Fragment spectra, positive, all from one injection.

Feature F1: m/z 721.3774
69.0340 (6, C4H5O+), 85.0289 (42, C4H5O2+), 87.0081 (13, C3H3O3+), 95.0858 (7, C7H11+), 97.0288 (33, C5H5O2+), 105.0185 (9, C3H5O4+), 115.0391 (61, C5H7O3+), 125.0960 (13), 171.0287 (11, C7H7O5+), 187.1478 (5, C14H19+), 201.0391 (100, C8H9O6+), 219.0497 (72, C8H11O7+), 231.1745 (6, C16H23O+), 239.1792 (7, C18H23+), 257.1897 (6, C18H25O+), 333.2214 (6, C24H29O+), 359.2367 (5, C26H31O+), 377.2467 (13, C26H33O2+), 395.2577 (14, C26H35O3+), 413.2744 (7, C19H41O9+), 421.3086 (7, C29H41O2+), 431.2940 (26, C30H39O2+), 449.3044 (65, C30H41O3+), 467.3153 (71, C30H43O4+), 485.3255 (42, C30H45O5+), 685.3585 (8, C38H53O11+ (2 H2O lost)), 703.3690 (7, C38H55O12+ (H2O lost)), 721.3810 (9, C38H57O13+ precursor)
Interpretation: Best ion formula, uncertain: C38H57O13+. Observed at 6.2 min.

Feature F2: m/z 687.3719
69.0341 (7, C4H5O+), 85.0289 (26, C4H5O2+), 87.0081 (12, C3H3O3+), 95.0859 (8, C7H11+), 97.0288 (34, C5H5O2+), 105.0185 (10, C3H5O4+), 107.0854 (4), 115.0391 (47, C5H7O3+), 121.1012 (5), 125.0962 (6), 149.0960 (14, C10H13O+), 171.0288 (7, C7H7O5+), 185.1323 (4, C14H17+), 201.0391 (100, C8H9O6+), 219.0497 (51, C8H11O7+), 251.1794 (11, C19H23+), 269.1896 (6, C19H25O+), 361.2518 (5, C26H33O+), 377.2478 (4), 379.2624 (10, C26H35O2+), 393.2788 (4), 397.2723 (7, C26H37O3+), 415.2990 (7, C30H39O+), 433.3094 (29, C30H41O2+), 451.3198 (37, C30H43O3+), 469.3306 (7, C30H45O4+), 669.3611 (10, C38H53O10+ (H2O lost)), 687.3721 (31, C38H55O11+ precursor)
Interpretation: Best ion formula, uncertain: C38H55O11+. Observed at 6.2 min.

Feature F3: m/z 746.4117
58.0659 (32, C3H8N+), 85.0289 (12, C4H5O2+), 87.0081 (8, C3H3O3+), 95.0859 (6, C7H11+), 97.0288 (25, C5H5O2+), 100.0760 (34, C5H10NO+), 105.0184 (8, C3H5O4+), 115.0391 (41, C5H7O3+), 128.0705 (7, C6H10NO2+), 149.0960 (46, C10H13O+), 201.0391 (100, C8H9O6+), 219.0497 (48, C8H11O7+), 251.1789 (14, C19H23+), 269.1891 (5, C19H25O+), 335.2361 (7, C24H31O+), 353.2462 (6, C24H33O2+), 377.2474 (11, C26H33O2+), 395.2579 (8, C26H35O3+), 415.2991 (6, C30H39O+), 433.3105 (12, C30H41O2+), 451.3203 (10, C30H43O3+), 474.3356 (7, C32H44NO2+), 492.3465 (8, C32H46NO3+), 669.3633 (11, C38H53O10+ (C2H7NO2 lost)), 687.3735 (24, C38H55O11+ (C2H5NO lost)), 702.4038 (6), 728.3994 (20, C40H58NO11+ (H2O lost)), 746.4081 (73, C40H60NO12+ precursor)
Interpretation: Best ion formula, uncertain: C40H60NO12+. Another ion of the same compound would help confirm this. Observed at 6.2 min.

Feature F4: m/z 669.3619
69.0341 (5, C4H5O+), 85.0288 (24, C4H5O2+), 87.0081 (9, C3H3O3+), 95.0859 (9, C7H11+), 97.0287 (27, C5H5O2+), 105.0185 (9, C3H5O4+), 107.0857 (4), 115.0391 (54, C5H7O3+), 121.1012 (4), 149.0960 (4), 169.1008 (5, C13H13+), 171.0285 (6, C7H7O5+), 171.1165 (4), 185.1324 (4, C14H17+), 195.1166 (4), 199.1479 (7, C15H19+), 201.0391 (100, C8H9O6+), 219.0496 (53, C8H11O7+), 237.1634 (4, C18H21+), 251.1791 (15, C19H23+), 363.2676 (5), 377.2477 (5, C26H33O2+), 415.2985 (5), 418.2857 (6), 433.3096 (34), 435.3236 (4), 451.3202 (20), 669.3624 (15, C36H54NaO10+ precursor)
Interpretation: Best ion formula, uncertain: C36H54NaO10+. Another ion of the same compound would help confirm this. Observed at 6.2 min.

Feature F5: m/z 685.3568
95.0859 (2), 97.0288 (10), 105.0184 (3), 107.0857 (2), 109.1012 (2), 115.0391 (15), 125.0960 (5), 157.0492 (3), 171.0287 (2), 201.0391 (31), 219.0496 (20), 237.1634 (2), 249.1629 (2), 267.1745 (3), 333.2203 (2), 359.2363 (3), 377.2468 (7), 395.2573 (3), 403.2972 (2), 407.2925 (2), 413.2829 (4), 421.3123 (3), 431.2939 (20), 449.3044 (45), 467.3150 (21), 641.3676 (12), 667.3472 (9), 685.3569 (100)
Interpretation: Mass differences fit H2O to 667.3472, CO2 to 641.3676. Formula candidates: C38H53O11+ (100% of fragment height). Top candidate: [M+H]+ of C38H52O11. Assuming C38H53O11+: main product ions: 667.3472 C38H51O10+, 641.3676 C37H53O9+, 467.3150 C30H43O4+, 449.3044 C30H41O3+, 431.2939 C30H39O2+, 421.3123 C29H41O2+, 413.2829 C30H37O+, 395.2573 C26H35O3+, 377.2468 C26H33O2+, 359.2363 C26H31O+, 333.2203 C24H29O+, 267.1745 C19H23O+, 249.1629 C19H21+, 219.0496 C8H11O7+, 201.0391 C8H9O6+, 171.0287 C7H7O5+, 157.0492 C7H9O4+, 115.0391 C5H7O3+, 109.1012 C8H13+, 105.0184 C3H5O4+, 97.0288 C5H5O2+, 95.0859 C7H11+. Observed at 6.2 min.

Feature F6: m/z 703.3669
69.0341 (7, C4H5O+), 85.0289 (31, C4H5O2+), 87.0079 (10, C3H3O3+), 95.0858 (8, C7H11+), 97.0287 (32, C5H5O2+), 105.0186 (11, C3H5O4+), 115.0391 (57, C5H7O3+), 125.0961 (15), 137.0964 (6, C9H13O+), 157.0492 (6, C7H9O4+), 171.0289 (7, C7H7O5+), 201.0391 (100, C8H9O6+), 219.0497 (61, C8H11O7+), 251.1791 (6, C19H23+), 253.1947 (17, C19H25+), 271.2054 (8, C19H27O+), 377.2467 (18), 395.2579 (16), 403.2987 (7), 413.2767 (9, C19H41O9+), 421.3102 (5), 431.2940 (34, C28H40NaO2+), 449.3046 (69), 467.3151 (84), 485.3252 (15), 489.2477 (13), 685.3573 (14, C36H54NaO11+ (H2O lost)), 703.3671 (31, C36H56NaO12+ precursor)
Interpretation: Best ion formula, uncertain: C36H56NaO12+. A better scan would help confirm this. Observed at 6.2 min.

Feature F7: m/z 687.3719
69.0341 (4, C4H5O+), 85.0289 (27, C4H5O2+), 87.0081 (11, C3H3O3+), 95.0859 (7, C7H11+), 97.0288 (30, C5H5O2+), 105.0184 (8, C3H5O4+), 107.0859 (4), 115.0391 (51, C5H7O3+), 121.1012 (5), 123.1169 (5, C9H15+), 125.0962 (5), 149.0960 (15, C10H13O+), 171.0287 (8, C7H7O5+), 199.1472 (4), 201.0391 (100, C8H9O6+), 219.0497 (55, C8H11O7+), 251.1793 (9, C19H23+), 269.1895 (5, C19H25O+), 361.2528 (3), 363.2680 (4, C26H35O+), 379.2626 (7, C26H35O2+), 393.2784 (3), 397.2726 (6, C26H37O3+), 433.3102 (19, C30H41O2+), 451.3204 (28, C30H43O3+), 469.3296 (5, C30H45O4+), 669.3588 (5), 687.3729 (23, C38H55O11+ precursor)
Interpretation: Best ion formula, uncertain: C38H55O11+. Observed at 6.2 min.

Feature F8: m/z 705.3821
69.0342 (4, C4H5O+), 85.0289 (40, C4H5O2+), 87.0080 (11, C3H3O3+), 95.0860 (7, C7H11+), 97.0287 (33, C5H5O2+), 105.0185 (9, C3H5O4+), 115.0391 (52, C5H7O3+), 121.1012 (8), 125.0962 (11), 149.0964 (4, C10H13O+), 171.0286 (10, C7H7O5+), 201.0391 (100, C8H9O6+), 219.0497 (66, C8H11O7+), 227.1793 (4, C17H23+), 269.1900 (8, C19H25O+), 271.2050 (9, C19H27O+), 287.2000 (5, C19H27O2+), 335.2364 (6, C24H31O+), 361.2531 (9, C26H33O+), 379.2626 (20, C26H35O2+), 397.2734 (12, C26H37O3+), 415.2979 (5, C30H39O+), 433.3094 (26, C30H41O2+), 451.3200 (37, C30H43O3+), 469.3305 (15, C30H45O4+), 669.3622 (10, C38H53O10+ (2 H2O lost)), 687.3732 (6, C38H55O11+ (H2O lost)), 705.3819 (10, C38H57O12+ precursor)
Interpretation: Likely formula C38H56O12 ([M+H]+, ion C38H57O12+). Observed at 6.2 min.

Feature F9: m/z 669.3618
85.0289 (26, C4H5O2+), 87.0081 (10, C3H3O3+), 95.0860 (10, C7H11+), 97.0287 (29, C5H5O2+), 105.0185 (9, C3H5O4+), 107.0856 (4), 115.0391 (52, C5H7O3+), 121.1011 (4), 149.0961 (4), 169.1008 (6, C13H13+), 171.0288 (7, C7H7O5+), 185.1320 (4), 197.1322 (4, C15H17+), 199.1474 (5, C15H19+), 201.0391 (100, C8H9O6+), 209.1322 (4), 219.0496 (56, C8H11O7+), 237.1636 (4), 251.1791 (15, C19H23+), 253.1948 (4), 363.2677 (4), 377.2473 (5), 415.2980 (5), 418.2856 (5), 433.3097 (31), 435.3242 (4), 451.3203 (22), 669.3624 (16, C36H54NaO10+ precursor)
Interpretation: Best ion formula, uncertain: C36H54NaO10+. Another ion of the same compound would help confirm this. Observed at 6.2 min.

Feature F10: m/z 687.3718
69.0341 (5, C4H5O+), 85.0288 (27, C4H5O2+), 87.0081 (10, C3H3O3+), 95.0858 (6, C7H11+), 97.0287 (28, C5H5O2+), 105.0185 (9, C3H5O4+), 107.0857 (3), 109.1014 (3), 115.0391 (47, C5H7O3+), 121.1014 (5), 125.0961 (3), 149.0958 (16, C10H13O+), 171.0288 (8, C7H7O5+), 199.1474 (3), 201.0391 (100, C8H9O6+), 219.0497 (55, C8H11O7+), 251.1791 (11, C19H23+), 269.1891 (4, C19H25O+), 363.2663 (4), 379.2639 (6, C26H35O2+), 393.2786 (5, C27H37O2+), 397.2727 (7, C26H37O3+), 415.2986 (6, C30H39O+), 433.3103 (21, C30H41O2+), 451.3199 (27, C30H43O3+), 469.3319 (4, C30H45O4+), 669.3665 (5, C38H53O10+ (H2O lost)), 687.3719 (24, C38H55O11+ precursor)
Interpretation: Best ion formula, uncertain: C38H55O11+. Observed at 6.2 min.

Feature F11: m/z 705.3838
69.0341 (5, C4H5O+), 85.0289 (33, C4H5O2+), 87.0081 (9, C3H3O3+), 95.0860 (8, C7H11+), 97.0288 (30, C5H5O2+), 105.0186 (9, C3H5O4+), 115.0391 (59, C5H7O3+), 121.1011 (8), 125.0958 (13), 171.0286 (9, C7H7O5+), 201.0391 (100, C8H9O6+), 219.0497 (70, C8H11O7+), 251.1782 (5), 269.1892 (8, C19H25O+), 271.2058 (7, C19H27O+), 287.2014 (6, C19H27O2+), 335.2363 (6, C24H31O+), 361.2540 (6, C26H33O+), 379.2635 (19, C26H35O2+), 397.2725 (12, C26H37O3+), 415.2977 (5), 433.3094 (27, C30H41O2+), 451.3203 (40, C30H43O3+), 469.3296 (20, C30H45O4+), 487.3458 (6), 669.3624 (9, C38H53O10+ (2 H2O lost)), 687.3759 (8, C38H55O11+ (H2O lost)), 705.3829 (13, C38H57O12+ precursor)
Interpretation: Likely formula C38H56O12 ([M+H]+, ion C38H57O12+). Observed at 6.2 min.

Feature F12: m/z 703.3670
97.0288 (8, C5H5O2+), 115.0391 (14, C5H7O3+), 125.0961 (4), 185.1320 (4, C14H17+), 201.0390 (14, C8H9O6+), 219.0497 (7, C8H11O7+), 223.1483 (4), 359.2361 (3), 361.2523 (6), 377.2469 (13), 379.2630 (7), 393.2417 (3), 395.2576 (10), 397.2737 (5), 413.2815 (9, C28H38NaO+), 431.2939 (34, C28H40NaO2+), 449.3044 (48), 467.3149 (100), 485.3256 (22), 667.3442 (5), 685.3571 (21, C36H54NaO11+ (H2O lost)), 703.3677 (21, C36H56NaO12+ precursor)
Interpretation: Best ion formula, uncertain: C36H56NaO12+. A better scan would help confirm this. Observed at 6.2 min.

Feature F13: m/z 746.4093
58.0659 (34, C3H8N+), 85.0289 (11, C4H5O2+), 87.0081 (9, C3H3O3+), 97.0288 (22, C5H5O2+), 100.0760 (32, C5H10NO+), 105.0183 (8, C3H5O4+), 115.0391 (42, C5H7O3+), 128.0703 (10, C6H10NO2+), 149.0960 (53, C10H13O+), 171.0284 (6, C7H7O5+), 201.0391 (100, C8H9O6+), 219.0498 (53, C8H11O7+), 251.1782 (16), 269.1900 (8, C19H25O+), 335.2357 (6), 353.2472 (6), 377.2457 (14, C24H34NaO2+), 379.2608 (6, C24H36NaO2+), 395.2588 (8, C26H35O3+), 415.2990 (6, C28H40NaO+), 433.3087 (10), 451.3209 (16), 474.3367 (12, C30H45NNaO2+), 492.3455 (10), 669.3635 (10), 687.3727 (24), 728.3957 (18, C38H59NNaO11+ (H2O lost)), 746.4081 (86, C38H61NNaO12+ precursor)
Interpretation: Best ion formula, uncertain: C38H61NNaO12+. Another ion of the same compound would help confirm this. Observed at 6.2 min.

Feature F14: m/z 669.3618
69.0343 (3), 85.0289 (21, C4H5O2+), 87.0081 (10, C3H3O3+), 95.0857 (10, C7H11+), 97.0287 (25, C5H5O2+), 105.0186 (8, C3H5O4+), 115.0391 (44, C5H7O3+), 119.0856 (3), 121.1010 (3), 149.0959 (4, C10H13O+), 169.1009 (5, C13H13+), 171.0286 (5, C7H7O5+), 185.1321 (3), 195.1167 (3), 199.1477 (3), 201.0391 (100, C8H9O6+), 219.0497 (52, C8H11O7+), 237.1629 (4), 249.1630 (3), 251.1791 (15, C19H23+), 253.1941 (4), 363.2693 (4, C26H35O+), 377.2468 (5), 418.2871 (5), 433.3096 (26), 435.3242 (4), 451.3205 (21), 669.3625 (18, C36H54NaO10+ precursor)
Interpretation: Best ion formula, uncertain: C36H54NaO10+. Another ion of the same compound would help confirm this. Observed at 6.2 min.

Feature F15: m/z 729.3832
85.0289 (14, C4H5O2+), 87.0078 (7, C3H3O3+), 95.0859 (9, C7H11+), 97.0288 (30, C5H5O2+), 105.0185 (6, C3H5O4+), 107.0860 (8, C8H11+), 109.1014 (6, C8H13+), 115.0391 (40, C5H7O3+), 149.0958 (22, C10H13O+), 159.1165 (5, C12H15+), 177.1272 (5, C12H17O+), 201.0390 (100, C8H9O6+), 202.0429 (8), 219.0497 (42, C8H11O7+), 251.1777 (5), 415.2979 (12), 433.3104 (34), 451.3201 (31), 475.3206 (10), 493.3290 (15, C30H46NaO4+), 511.3395 (5, C30H48NaO5+), 625.3700 (6, C35H54NaO8+ (C3H4O4 lost)), 667.3790 (8, C37H56NaO9+ (CH2O3 lost)), 669.3638 (5), 685.3907 (26, C37H58NaO10+ (CO2 lost)), 688.3784 (13, C36H57NaO11+•), 711.3741 (15, C38H56NaO11+ (H2O lost)), 729.3802 (97, C38H58NaO12+ precursor)
Interpretation: Likely formula C38H58O12 ([M+Na]+, ion C38H58NaO12+). A better scan would help confirm this. Observed at 6.2 min.

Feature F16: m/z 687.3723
85.0290 (41, C4H5O2+), 87.0079 (14, C3H3O3+), 95.0859 (9, C7H11+), 97.0286 (30, C5H5O2+), 105.0186 (9, C3H5O4+), 109.1013 (5, C8H13+), 115.0391 (58, C5H7O3+), 121.1012 (9), 125.0962 (7), 139.1116 (5, C9H15O+), 145.1005 (4, C11H13+), 149.0964 (12, C10H13O+), 171.0285 (8, C7H7O5+), 201.0392 (100, C8H9O6+), 219.0496 (60, C8H11O7+), 251.1790 (23, C19H23+), 269.1895 (8, C19H25O+), 361.2525 (5, C26H33O+), 379.2611 (14), 393.2790 (5, C27H37O2+), 397.2724 (5, C26H37O3+), 405.3115 (4), 415.3004 (5, C30H39O+), 433.3088 (27, C30H41O2+), 451.3196 (32, C30H43O3+), 469.3302 (7, C30H45O4+), 669.3615 (8, C38H53O10+ (H2O lost)), 687.3726 (27, C38H55O11+ precursor)
Interpretation: Best ion formula, uncertain: C38H55O11+. Observed at 6.2 min.

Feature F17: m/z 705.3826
69.0342 (6, C4H5O+), 85.0289 (35, C4H5O2+), 87.0081 (11, C3H3O3+), 95.0860 (14, C7H11+), 97.0288 (35, C5H5O2+), 105.0184 (14, C3H5O4+), 115.0391 (65, C5H7O3+), 121.1011 (7), 125.0961 (13), 145.1011 (7, C11H13+), 171.0284 (9, C7H7O5+), 173.1318 (7, C13H17+), 187.1477 (7, C14H19+), 201.0391 (100, C8H9O6+), 201.1637 (8, C15H21+), 219.0496 (70, C8H11O7+), 267.2101 (19, C20H27+), 285.2204 (14, C20H29O+), 361.2513 (8, C26H33O+), 379.2616 (18, C26H35O2+), 397.2731 (15, C26H37O3+), 415.2968 (18), 433.3095 (67, C30H41O2+), 451.3199 (80, C30H43O3+), 469.3304 (57, C30H45O4+), 487.3419 (17, C30H47O5+), 687.3702 (11), 705.3803 (13, C38H57O12+ precursor)
Interpretation: Likely formula C38H56O12 ([M+H]+, ion C38H57O12+). Observed at 6.2 min.

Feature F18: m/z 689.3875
85.0289 (31, C4H5O2+), 87.0081 (11, C3H3O3+), 95.0859 (10, C7H11+), 97.0287 (29, C5H5O2+), 105.0185 (9, C3H5O4+), 107.0858 (5, C8H11+), 115.0391 (54, C5H7O3+), 116.0425 (8), 121.1015 (7), 145.1009 (5, C11H13+), 149.0962 (7, C10H13O+), 171.0285 (7, C7H7O5+), 187.1479 (6, C14H19+), 201.0391 (100, C8H9O6+), 202.0425 (25), 219.0497 (72, C8H11O7+), 220.0531 (19), 253.1950 (10, C19H25+), 254.1982 (9), 271.2053 (8, C19H27O+), 272.2092 (8), 382.2812 (7), 400.2924 (5), 418.3184 (5), 436.3290 (15), 454.3394 (14), 618.3345 (6), 672.3796 (10)
Interpretation: Likely formula C38H56O11 ([M+H]+, ion C38H57O11+). Observed at 6.2 min.

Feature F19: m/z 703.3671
97.0286 (18, C5H5O2+), 115.0390 (31, C5H7O3+), 121.1010 (4), 125.0959 (4), 185.1324 (5, C14H17+), 201.0390 (41, C8H9O6+), 219.0495 (32, C8H11O7+), 237.1625 (4), 251.1783 (4), 253.1955 (6, C19H25+), 291.2109 (6, C22H27+), 309.2205 (12), 335.2367 (4), 349.2520 (4), 359.2362 (4), 365.2458 (4, C23H34NaO2+), 377.2466 (18), 379.2640 (6, C26H35O2+), 395.2567 (15), 413.2731 (9, C19H41O9+), 431.2942 (32, C28H40NaO2+), 449.3042 (92), 467.3147 (100), 485.3249 (21), 489.2478 (4), 667.3441 (10), 685.3572 (23, C36H54NaO11+ (H2O lost)), 703.3683 (64, C36H56NaO12+ precursor)
Interpretation: Best ion formula, uncertain: C36H56NaO12+. A better scan would help confirm this. Observed at 6.2 min.

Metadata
Organism or sample type: Actaea racemosa
Instrument: Orbitrap Fusion
Material: stem
Setting: botanical garden, adult live plants
Study: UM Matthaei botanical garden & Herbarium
Keywords: Plant peptides
Accession: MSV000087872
